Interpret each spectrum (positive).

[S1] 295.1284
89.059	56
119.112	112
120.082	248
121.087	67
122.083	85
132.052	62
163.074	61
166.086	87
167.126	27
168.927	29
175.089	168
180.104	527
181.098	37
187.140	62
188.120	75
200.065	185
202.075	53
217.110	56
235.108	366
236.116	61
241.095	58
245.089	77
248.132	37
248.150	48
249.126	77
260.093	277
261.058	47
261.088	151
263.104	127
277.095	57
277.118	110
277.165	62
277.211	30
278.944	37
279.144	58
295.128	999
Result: Composition C14H19N2O5+; not identified further. Likely class: Carboxylic acids and derivatives. Estimated probability 0.99. tR 147 s.
Peaks:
  89.059 C4H9O2+
  120.082 C8H10N+
  163.074 C10H11O2+
  166.086 C9H12NO2+
  181.098 C9H13N2O2+
  235.108 C12H15N2O3+
  241.095 C14H13N2O2+
  249.126 C13H17N2O3+
  260.093 C14H14NO4+
  261.088 C13H13N2O4+
  263.104 C13H15N2O4+
  277.118 C14H17N2O4+
  295.128 precursor

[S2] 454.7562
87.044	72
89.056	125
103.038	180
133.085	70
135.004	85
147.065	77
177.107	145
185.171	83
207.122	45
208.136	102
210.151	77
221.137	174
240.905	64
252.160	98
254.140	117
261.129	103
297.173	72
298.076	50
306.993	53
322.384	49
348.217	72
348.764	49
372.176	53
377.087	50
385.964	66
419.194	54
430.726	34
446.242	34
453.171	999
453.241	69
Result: Low-mass fragments fit 103.038 C4H7O3+, 87.044 C4H7O2+. tR 201 s.

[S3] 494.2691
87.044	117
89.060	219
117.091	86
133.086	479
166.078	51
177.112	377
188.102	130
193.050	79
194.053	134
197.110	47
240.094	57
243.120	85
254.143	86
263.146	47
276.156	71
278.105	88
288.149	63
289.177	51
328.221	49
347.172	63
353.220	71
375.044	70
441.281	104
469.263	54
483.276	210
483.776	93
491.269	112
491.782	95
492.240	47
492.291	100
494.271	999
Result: Low-mass fragments fit 89.060 C4H9O2+, 87.044 C4H7O2+. tR 203 s.

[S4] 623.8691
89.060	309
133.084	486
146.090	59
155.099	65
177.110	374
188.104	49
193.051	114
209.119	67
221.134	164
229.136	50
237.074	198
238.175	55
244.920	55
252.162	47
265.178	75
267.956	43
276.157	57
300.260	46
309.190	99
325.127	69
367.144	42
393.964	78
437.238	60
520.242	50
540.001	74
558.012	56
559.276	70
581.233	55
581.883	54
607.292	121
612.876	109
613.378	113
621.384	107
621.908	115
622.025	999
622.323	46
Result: Low-mass fragments fit 146.090 C5H12N3O2+, 89.060 C4H9O2+. tR 217 s.

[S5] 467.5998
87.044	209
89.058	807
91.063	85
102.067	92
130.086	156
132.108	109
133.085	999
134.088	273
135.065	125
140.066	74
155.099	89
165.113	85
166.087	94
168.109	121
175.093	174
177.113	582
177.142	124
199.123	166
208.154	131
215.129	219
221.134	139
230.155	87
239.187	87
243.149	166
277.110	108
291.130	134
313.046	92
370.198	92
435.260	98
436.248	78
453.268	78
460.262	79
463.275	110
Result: Low-mass fragments fit 89.058 C4H9O2+, 87.044 C4H7O2+. tR 223 s.

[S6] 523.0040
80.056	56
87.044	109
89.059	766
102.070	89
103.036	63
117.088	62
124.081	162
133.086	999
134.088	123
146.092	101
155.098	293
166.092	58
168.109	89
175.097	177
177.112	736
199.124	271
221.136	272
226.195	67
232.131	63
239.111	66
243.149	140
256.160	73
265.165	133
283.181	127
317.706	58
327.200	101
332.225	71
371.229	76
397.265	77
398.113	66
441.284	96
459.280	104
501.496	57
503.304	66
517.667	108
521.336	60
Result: Low-mass fragments fit 89.059 C4H9O2+, 87.044 C4H7O2+. tR 229 s.

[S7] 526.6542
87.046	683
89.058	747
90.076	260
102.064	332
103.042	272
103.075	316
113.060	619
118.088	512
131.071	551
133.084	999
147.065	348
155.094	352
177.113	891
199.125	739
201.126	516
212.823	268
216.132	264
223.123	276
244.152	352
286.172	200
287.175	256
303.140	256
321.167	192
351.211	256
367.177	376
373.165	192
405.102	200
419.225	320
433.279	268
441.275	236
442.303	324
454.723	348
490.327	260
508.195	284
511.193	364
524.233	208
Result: Low-mass fragments fit 118.088 C5H12NO2+, 102.064 C3H8N3O+, 89.058 C4H9O2+, 87.046 C4H7O2+. tR 230 s.

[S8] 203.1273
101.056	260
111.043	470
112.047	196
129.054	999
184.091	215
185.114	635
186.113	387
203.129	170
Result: Ion C10H19O4+, likely [M+H]+ of C10H18O4; structure open. tR 244 s.

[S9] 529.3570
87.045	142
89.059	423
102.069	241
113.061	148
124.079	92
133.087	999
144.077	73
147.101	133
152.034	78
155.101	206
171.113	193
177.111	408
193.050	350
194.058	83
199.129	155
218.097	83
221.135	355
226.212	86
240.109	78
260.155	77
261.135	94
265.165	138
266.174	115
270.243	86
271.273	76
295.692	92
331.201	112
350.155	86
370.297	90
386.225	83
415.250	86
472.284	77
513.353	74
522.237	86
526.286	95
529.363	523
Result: Low-mass fragments fit 89.059 C4H9O2+, 87.045 C4H7O2+. tR 251 s.

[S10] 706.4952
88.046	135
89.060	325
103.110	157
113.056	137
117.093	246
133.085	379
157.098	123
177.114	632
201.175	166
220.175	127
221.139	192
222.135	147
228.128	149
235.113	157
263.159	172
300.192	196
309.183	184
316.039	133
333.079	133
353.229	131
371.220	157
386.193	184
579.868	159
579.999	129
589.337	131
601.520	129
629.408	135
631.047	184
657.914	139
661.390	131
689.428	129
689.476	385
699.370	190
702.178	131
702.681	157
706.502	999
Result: Low-mass fragments fit 117.093 C6H13O2+, 103.110 C6H15O+, 89.060 C4H9O2+. Ranked ion formulas (unconfirmed): C37H73NO9P+ 0.08. tR 254 s.

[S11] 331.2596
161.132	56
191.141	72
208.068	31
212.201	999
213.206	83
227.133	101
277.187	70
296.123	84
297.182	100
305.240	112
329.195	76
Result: Ranked ion formulas (unconfirmed): C17H35N2O4+ 0.26. tR 256 s.

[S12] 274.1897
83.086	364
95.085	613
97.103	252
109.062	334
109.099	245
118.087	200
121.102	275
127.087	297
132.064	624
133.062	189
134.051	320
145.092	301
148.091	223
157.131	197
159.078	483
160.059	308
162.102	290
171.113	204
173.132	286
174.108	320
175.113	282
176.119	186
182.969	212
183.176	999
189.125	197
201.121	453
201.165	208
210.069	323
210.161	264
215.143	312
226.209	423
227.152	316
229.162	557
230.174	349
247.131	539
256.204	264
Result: Low-mass fragments fit 121.102 C9H13+, 83.086 C6H11+. tR 260 s.

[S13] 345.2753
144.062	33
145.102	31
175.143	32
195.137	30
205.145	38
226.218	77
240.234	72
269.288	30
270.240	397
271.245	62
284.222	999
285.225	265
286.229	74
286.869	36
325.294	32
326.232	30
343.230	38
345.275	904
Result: Best ion formula, uncertain: C18H37N2O4+. A better scan would help confirm this. Estimated probability 0.71. tR 269 s.
Peaks:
  226.218 C14H28NO+
  240.234 C15H30NO+
  270.240 C16H32NO2+
  284.222 C16H30NO3+
  345.275 precursor
Chance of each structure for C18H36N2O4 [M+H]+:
  CCCCCCCCCCCC(=O)N(CCO)CCNCC(=O)O (0.22)
  CCCCCCCCCCCC(=O)N(CCNCCO)CC(=O)O (0.06)
  none of these (0.72)

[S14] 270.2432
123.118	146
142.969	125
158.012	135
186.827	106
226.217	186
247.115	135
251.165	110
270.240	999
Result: Best ion formula, uncertain: C16H32NO2+. tR 270 s.

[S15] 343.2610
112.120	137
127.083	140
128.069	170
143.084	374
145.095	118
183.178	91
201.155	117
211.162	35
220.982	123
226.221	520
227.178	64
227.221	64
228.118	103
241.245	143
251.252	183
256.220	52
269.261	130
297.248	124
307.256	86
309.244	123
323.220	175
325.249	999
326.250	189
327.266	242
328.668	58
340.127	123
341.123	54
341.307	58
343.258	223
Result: Best ion formula, uncertain: C18H35N2O4+. A better scan would help confirm this. tR 309 s.

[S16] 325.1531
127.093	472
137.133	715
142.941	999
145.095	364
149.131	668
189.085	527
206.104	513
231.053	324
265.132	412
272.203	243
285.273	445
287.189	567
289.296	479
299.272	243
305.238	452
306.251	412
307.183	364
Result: Losses from the precursor: C2H4O2 to 265.132. Low-mass fragments fit 137.133 C10H17+. tR 312 s.

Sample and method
Sample origin: Homo sapiens
Instrument: maXis
Preparation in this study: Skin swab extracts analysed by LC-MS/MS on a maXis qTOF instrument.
Material: skin swab extract
Data set: skin swabs
Repository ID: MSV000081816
